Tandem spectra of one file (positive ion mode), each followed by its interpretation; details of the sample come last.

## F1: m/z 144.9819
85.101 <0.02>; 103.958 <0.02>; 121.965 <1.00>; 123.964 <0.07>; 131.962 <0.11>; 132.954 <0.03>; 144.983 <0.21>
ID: Likely inorganic or metal-containing ion. Elutes at 10.3 min.

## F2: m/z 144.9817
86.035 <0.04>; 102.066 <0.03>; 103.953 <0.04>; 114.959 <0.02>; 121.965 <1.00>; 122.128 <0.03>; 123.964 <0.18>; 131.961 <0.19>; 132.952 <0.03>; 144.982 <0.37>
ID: Likely inorganic or metal-containing ion. Elutes at 10.2 min.

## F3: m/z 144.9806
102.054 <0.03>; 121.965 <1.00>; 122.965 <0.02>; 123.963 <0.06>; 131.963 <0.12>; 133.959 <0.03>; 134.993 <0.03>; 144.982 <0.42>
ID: Likely inorganic or metal-containing ion. Elutes at 10.2 min.

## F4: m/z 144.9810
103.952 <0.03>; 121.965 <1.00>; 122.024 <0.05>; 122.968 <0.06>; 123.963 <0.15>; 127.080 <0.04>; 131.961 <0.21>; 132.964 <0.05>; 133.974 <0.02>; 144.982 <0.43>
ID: Likely inorganic or metal-containing ion. Elutes at 10.2 min.

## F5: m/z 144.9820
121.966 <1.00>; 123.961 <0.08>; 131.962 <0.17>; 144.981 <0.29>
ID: Likely inorganic or metal-containing ion. Elutes at 10.3 min.

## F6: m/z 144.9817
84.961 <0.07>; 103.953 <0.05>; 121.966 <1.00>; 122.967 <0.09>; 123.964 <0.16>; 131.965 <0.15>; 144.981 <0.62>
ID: Likely inorganic or metal-containing ion. Elutes at 10.3 min.

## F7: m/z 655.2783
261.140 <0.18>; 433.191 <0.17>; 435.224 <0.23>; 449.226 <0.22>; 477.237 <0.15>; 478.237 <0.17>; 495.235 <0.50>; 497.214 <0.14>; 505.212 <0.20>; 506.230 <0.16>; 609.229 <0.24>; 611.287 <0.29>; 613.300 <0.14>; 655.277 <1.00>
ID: Mass differences fit CO2 to 611.287. Formula: undetermined. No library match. Elutes at 10.3 min.

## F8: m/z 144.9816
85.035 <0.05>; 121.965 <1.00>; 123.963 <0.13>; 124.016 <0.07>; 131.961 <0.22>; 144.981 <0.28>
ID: Likely inorganic or metal-containing ion. Elutes at 10.3 min.

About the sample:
Organism: Citrus medica
Mass spectrometer: maXis 4G
Study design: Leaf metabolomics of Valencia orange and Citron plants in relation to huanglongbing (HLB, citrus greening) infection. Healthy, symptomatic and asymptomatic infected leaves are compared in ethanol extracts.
Extract: ethanol
Strain: Citron
Material: leaf
Dataset: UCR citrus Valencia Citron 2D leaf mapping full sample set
